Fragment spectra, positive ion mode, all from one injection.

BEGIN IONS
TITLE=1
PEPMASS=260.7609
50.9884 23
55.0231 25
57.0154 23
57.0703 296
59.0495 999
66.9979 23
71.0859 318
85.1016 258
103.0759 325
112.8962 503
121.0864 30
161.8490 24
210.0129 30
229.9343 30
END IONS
Small ions: 59.0495 C3H7O+, 57.0703 C4H9+. The spectrum may be mixed. Elutes at 19.8 min. Energy setting: 35.

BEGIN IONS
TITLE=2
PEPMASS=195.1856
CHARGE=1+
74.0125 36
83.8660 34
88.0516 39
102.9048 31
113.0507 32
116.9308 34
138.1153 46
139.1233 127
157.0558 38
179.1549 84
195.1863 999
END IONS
Tentative composition C12H23N2+. (p = 0.73). Elutes at 19.9 min. Energy setting: 35.
Peaks: m/z 195.1863 precursor | m/z 179.1549 C11H19N2+ loss of CH4 | m/z 139.1233 C8H15N2+ loss of C4H8

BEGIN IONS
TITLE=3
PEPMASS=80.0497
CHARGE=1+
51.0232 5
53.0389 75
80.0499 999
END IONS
The ion is C5H6N+. (p = 0.99). Elutes at 20.3 min. Energy setting: 35.
Peaks: m/z 80.0499 precursor | m/z 53.0389 C4H5+ loss of HCN | m/z 51.0232 C4H3+ loss of CH3N

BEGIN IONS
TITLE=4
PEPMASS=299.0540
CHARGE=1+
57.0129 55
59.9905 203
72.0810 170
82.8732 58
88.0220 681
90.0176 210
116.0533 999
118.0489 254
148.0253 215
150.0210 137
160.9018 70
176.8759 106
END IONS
Tentative composition C9H17N2O5S2+. The selected precursor is its M+2 isotope peak. (p = 0.62). Elutes at 19.7 min. Energy setting: 35.

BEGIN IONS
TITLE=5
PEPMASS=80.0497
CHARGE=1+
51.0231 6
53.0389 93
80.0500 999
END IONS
The ion is C5H6N+. (p = 0.99). Elutes at 19.8 min. Energy setting: 35.
Peaks: m/z 80.0500 precursor | m/z 53.0389 C4H5+ loss of HCN | m/z 51.0231 C4H3+ loss of CH3N

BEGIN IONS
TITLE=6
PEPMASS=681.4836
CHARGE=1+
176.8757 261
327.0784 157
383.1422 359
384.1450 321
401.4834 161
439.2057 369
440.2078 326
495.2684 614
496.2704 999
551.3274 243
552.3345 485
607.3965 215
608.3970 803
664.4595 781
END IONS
Tentative composition C42H67NO4P+. The selected precursor is its M+1 isotope peak. Elutes at 20.2 min. Energy setting: 35.

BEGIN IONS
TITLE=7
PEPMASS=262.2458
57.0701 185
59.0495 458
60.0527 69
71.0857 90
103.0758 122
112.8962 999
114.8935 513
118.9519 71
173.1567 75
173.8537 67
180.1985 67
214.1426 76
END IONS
The ion is C15H33O3+. The selected precursor is its M+1 isotope peak. Elutes at 19.7 min. Energy setting: 35.

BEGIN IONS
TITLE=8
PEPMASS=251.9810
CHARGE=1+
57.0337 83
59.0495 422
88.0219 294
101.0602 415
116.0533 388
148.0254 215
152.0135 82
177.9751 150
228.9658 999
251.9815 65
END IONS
Small ions: 57.0337 C3H5O+. Elutes at 19.7 min. Energy setting: 35.

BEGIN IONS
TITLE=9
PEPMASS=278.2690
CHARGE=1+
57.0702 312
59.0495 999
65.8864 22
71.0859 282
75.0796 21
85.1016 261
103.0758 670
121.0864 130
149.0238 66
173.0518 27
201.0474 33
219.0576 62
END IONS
[M+NH4]+ of C15H32O3; a weak lead is 1-[2-(2-methoxyethoxy)ethoxy]decane, CCCCCCCCCCOCCOCCOC or something close to it. Likely class: Organooxygen compounds. (p = 0.52). Elutes at 20.1 min. Energy setting: 35.
Peaks: m/z 121.0864 C5H13O3+ | m/z 103.0758 C5H11O2+ | m/z 85.1016 C6H13+ | m/z 71.0859 C5H11+ | m/z 59.0495 C3H7O+ | m/z 57.0702 C4H9+
Candidates for C15H32O3 [M+NH4]+, with the chance of each: 52% 1-[2-(2-methoxyethoxy)ethoxy]decane, CCCCCCCCCCOCCOCCOC | 4% 2-(1-decoxypropan-2-yloxy)ethanol, CCCCCCCCCCOCC(C)OCCO | 44% other

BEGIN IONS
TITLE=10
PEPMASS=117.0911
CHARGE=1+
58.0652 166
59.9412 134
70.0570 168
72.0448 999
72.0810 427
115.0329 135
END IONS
C6H13O2+; most likely C6H12O2 as [M+H]+. No structure assigned. Some main peaks are unassigned, so the spectrum may be mixed. Elutes at 19.9 min. Energy setting: 35.

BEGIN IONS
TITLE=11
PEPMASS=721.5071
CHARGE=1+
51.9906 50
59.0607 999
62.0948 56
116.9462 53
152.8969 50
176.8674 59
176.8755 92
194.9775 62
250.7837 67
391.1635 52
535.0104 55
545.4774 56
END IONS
Tentative composition C44H70N2O4P+. This ion alone may not settle the call. (p = 0.65). Elutes at 20.1 min. Energy setting: 35.
Peaks: m/z 59.0607 C2H7N2+

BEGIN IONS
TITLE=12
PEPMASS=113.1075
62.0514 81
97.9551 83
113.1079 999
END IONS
Tentative composition C6H13N2+. A better scan would help confirm this. The spectrum may be mixed. Elutes at 20.3 min. Energy setting: 35.

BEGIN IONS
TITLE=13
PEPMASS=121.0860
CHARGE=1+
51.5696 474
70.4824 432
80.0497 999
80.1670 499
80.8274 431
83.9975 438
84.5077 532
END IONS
Tentative composition C5H13O3+. A better scan would help confirm this. Some main peaks are unassigned, so the spectrum may be mixed. Elutes at 20.0 min. Energy setting: 35.

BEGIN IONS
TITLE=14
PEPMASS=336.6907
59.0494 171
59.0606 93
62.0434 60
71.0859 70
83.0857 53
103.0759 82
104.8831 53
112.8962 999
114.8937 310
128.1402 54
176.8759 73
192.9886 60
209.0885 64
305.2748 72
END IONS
Likely inorganic or metal-containing ion. (p = 0.80). Elutes at 19.8 min. Energy setting: 35.

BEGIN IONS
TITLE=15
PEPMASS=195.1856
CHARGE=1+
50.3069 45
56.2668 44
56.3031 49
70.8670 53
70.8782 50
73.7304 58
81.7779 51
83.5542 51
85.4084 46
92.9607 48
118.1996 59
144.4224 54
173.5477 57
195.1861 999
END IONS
Tentative composition C12H23N2+. A better scan would help confirm this. Elutes at 20.0 min. Energy setting: 35.

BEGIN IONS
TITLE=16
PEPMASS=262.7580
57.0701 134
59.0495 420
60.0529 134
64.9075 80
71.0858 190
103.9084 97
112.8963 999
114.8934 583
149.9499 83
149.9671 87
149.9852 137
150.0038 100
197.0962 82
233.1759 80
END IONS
Small ions: 59.0495 C3H7O+, 57.0701 C4H9+. The spectrum may be mixed. Elutes at 19.7 min. Energy setting: 35.

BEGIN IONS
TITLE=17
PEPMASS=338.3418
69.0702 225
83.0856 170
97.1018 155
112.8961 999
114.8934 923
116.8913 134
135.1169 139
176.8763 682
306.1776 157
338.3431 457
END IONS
The ion is C22H44NO+. This ion alone may not settle the call. Some main peaks are unassigned, so the spectrum may be mixed. Elutes at 19.7 min. Energy setting: 35.

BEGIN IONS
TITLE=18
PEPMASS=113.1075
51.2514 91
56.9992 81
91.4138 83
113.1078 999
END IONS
The ion is C6H13N2+. A better scan would help confirm this. The spectrum may be mixed. Elutes at 20.2 min. Energy setting: 35.

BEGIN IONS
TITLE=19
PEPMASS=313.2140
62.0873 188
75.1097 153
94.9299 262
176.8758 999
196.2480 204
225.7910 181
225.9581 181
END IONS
The ion is C16H34KO3+. This ion alone may not settle the call. Some main peaks are unassigned, so the spectrum may be mixed. Elutes at 19.8 min. Energy setting: 35.

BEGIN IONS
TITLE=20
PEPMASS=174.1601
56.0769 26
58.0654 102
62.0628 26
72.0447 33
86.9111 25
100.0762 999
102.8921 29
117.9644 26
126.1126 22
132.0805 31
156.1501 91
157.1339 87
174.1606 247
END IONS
[M+H]+ of C8H19N3O; best candidate, uncertain: N-[3-(3-aminopropylamino)propyl]acetamide, CC(=O)NCCCNCCCN. Likely class: Carboxylic acids and derivatives. (p = 0.51). Elutes at 20.0 min. Energy setting: 35.
Peaks: m/z 174.1606 precursor | m/z 157.1339 C8H17N2O+ loss of NH3 | m/z 156.1501 C8H18N3+ loss of H2O | m/z 100.0762 C5H10NO+ loss of C3H10N2 | m/z 58.0654 C3H8N+
Candidates for C8H19N3O [M+H]+, with the chance of each: 51% N-[3-(3-aminopropylamino)propyl]acetamide, CC(=O)NCCCNCCCN | 49% other

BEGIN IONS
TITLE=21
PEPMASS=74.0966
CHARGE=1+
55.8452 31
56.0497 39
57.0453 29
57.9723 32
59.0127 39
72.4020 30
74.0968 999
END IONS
Tentative composition C4H12N+. Elutes at 20.3 min. Energy setting: 35.

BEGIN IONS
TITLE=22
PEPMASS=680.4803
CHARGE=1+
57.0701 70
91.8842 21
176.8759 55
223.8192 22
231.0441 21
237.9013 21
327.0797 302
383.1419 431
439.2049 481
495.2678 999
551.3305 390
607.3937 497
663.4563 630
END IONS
[M+NH4]+ of C42H63O4P, probably Tris(2,4-di-tert-butylphenyl)phosphate, CC(C)(C)c1ccc(OP(=O)(Oc2ccc(C(C)(C)C)cc2C(C)(C)C)Oc2ccc(C(C)(C)C)cc2C(C)(C)C)c(C(C)(C)C)c1. Likely class: Organic phosphoric acids and derivatives. (p = 0.83). Elutes at 20.0 min. Energy setting: 35.
Peaks: m/z 663.4563 C42H64O4P+ loss of NH3 | m/z 607.3937 C38H56O4P+ loss of C4H11N | m/z 551.3305 C34H48O4P+ | m/z 495.2678 C30H40O4P+ | m/z 439.2049 C26H32O4P+ | m/z 383.1419 C22H24O4P+ | m/z 327.0797 C18H16O4P+ | m/z 57.0701 C4H9+ (piece *C(C)(C)C)
Candidates for C42H63O4P [M+NH4]+, with the chance of each: 83% Tris(2,4-di-tert-butylphenyl)phosphate, CC(C)(C)c1ccc(OP(=O)(Oc2ccc(C(C)(C)C)cc2C(C)(C)C)Oc2ccc(C(C)(C)C)cc2C(C)(C)C)c(C(C)(C)C)c1 | 17% other

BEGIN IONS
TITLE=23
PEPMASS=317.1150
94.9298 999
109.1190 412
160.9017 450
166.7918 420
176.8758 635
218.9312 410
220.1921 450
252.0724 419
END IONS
The ion is C16H22KO4+. This ion alone may not settle the call. Some main peaks are unassigned, so the spectrum may be mixed. Elutes at 19.7 min. Energy setting: 35.

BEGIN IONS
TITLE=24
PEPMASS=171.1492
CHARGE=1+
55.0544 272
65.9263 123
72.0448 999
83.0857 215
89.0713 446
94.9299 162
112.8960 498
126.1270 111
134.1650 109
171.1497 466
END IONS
[M+H]+ of C9H18N2O; best candidate, uncertain: 3-Cyclohexyl-1,1-dimethylurea, CN(C)C(=O)NC1CCCCC1. (p = 0.60). Elutes at 20.0 min. Energy setting: 35.
Peaks: m/z 171.1497 precursor | m/z 89.0713 C3H9N2O+ loss of C6H10 | m/z 83.0857 C6H11+ loss of C3H8N2O | m/z 72.0448 C3H6NO+ loss of C6H13N | m/z 55.0544 C4H7+
Candidates for C9H18N2O [M+H]+, with the chance of each: 60% 3-Cyclohexyl-1,1-dimethylurea, CN(C)C(=O)NC1CCCCC1 | 5% N,N,4,4,6-pentamethyl-5,6-dihydro-1,3-oxazin-2-amine, CC1CC(C)(C)N=C(N(C)C)O1 | 35% other

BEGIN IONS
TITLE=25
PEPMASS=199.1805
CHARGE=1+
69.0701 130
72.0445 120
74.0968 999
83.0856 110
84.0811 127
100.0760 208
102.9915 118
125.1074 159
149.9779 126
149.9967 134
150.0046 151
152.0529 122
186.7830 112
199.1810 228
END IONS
C11H23N2O+; most likely C11H22N2O as [M+H]+. No structure assigned. Likely class: Organic carbonic acids and derivatives. (p = 0.88) The spectrum may be mixed. Elutes at 20.2 min. Energy setting: 35.
Peaks: m/z 199.1810 precursor | m/z 125.1074 C7H13N2+ loss of C4H10O | m/z 100.0760 C5H10NO+ loss of C6H13N | m/z 84.0811 C5H10N+ | m/z 83.0856 C6H11+ | m/z 74.0968 C4H12N+ | m/z 72.0445 C3H6NO+ | m/z 69.0701 C5H9+
Candidates for C11H22N2O [M+H]+, with the chance of each: 20% 3-cyclohexyl-1,1-diethylurea, CCN(CC)C(=O)NC1CCCCC1 | 80% other

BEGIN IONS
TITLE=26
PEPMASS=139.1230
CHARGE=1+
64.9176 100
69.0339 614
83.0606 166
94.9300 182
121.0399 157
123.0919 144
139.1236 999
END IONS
Tentative composition C8H15N2+. The spectrum may be mixed. Elutes at 20.0 min. Energy setting: 35.

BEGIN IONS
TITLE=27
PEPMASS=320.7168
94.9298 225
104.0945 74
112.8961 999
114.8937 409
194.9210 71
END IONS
Likely inorganic or metal-containing ion. A better scan would help confirm this. (p = 0.78). Elutes at 20.3 min. Energy setting: 35.

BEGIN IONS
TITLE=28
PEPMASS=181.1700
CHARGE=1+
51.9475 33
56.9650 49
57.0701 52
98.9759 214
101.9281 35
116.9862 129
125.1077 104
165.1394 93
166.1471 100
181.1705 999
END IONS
Neutral losses: C4H8 to 125.1077. Small ions: 165.1394 C10H17N2+, 125.1077 C7H13N2+, 57.0701 C4H9+. Elutes at 19.9 min. Energy setting: 35.

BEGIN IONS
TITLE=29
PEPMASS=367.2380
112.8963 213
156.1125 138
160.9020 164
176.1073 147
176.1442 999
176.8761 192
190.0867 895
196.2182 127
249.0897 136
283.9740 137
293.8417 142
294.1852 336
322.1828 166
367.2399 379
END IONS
[M+H]+ of C23H30N2O2, probably 2-Benzyl-2-dimethylamino-1-(4-morpholinophenyl)-1-butanone, CCC(Cc1ccccc1)(C(=O)c1ccc(N2CCOCC2)cc1)N(C)C. Likely class: Oxazinanes. (p = 0.88). Elutes at 19.8 min. Energy setting: 35.
Peaks: m/z 367.2399 precursor | m/z 190.0867 C11H12NO2+ (piece *C(=O)c1ccc(N2CCOCC2)cc1) | m/z 176.1442 C12H18N+ (piece *C(CC)(Cc1ccccc1)N(C)C) | m/z 176.1073 C11H14NO+
Candidates for C23H30N2O2 [M+H]+, with the chance of each: 88% 2-Benzyl-2-dimethylamino-1-(4-morpholinophenyl)-1-butanone, CCC(Cc1ccccc1)(C(=O)c1ccc(N2CCOCC2)cc1)N(C)C | 12% other

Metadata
Sample origin: Vibrio cholerae
Mass spectrometer: Thermo Fusion Orbitrap
Method: hilic pos
Material: bacterial cells
Strain: N16961 background
Genotype: wild type
Sample metadata: sample source: Bacterial origin
Data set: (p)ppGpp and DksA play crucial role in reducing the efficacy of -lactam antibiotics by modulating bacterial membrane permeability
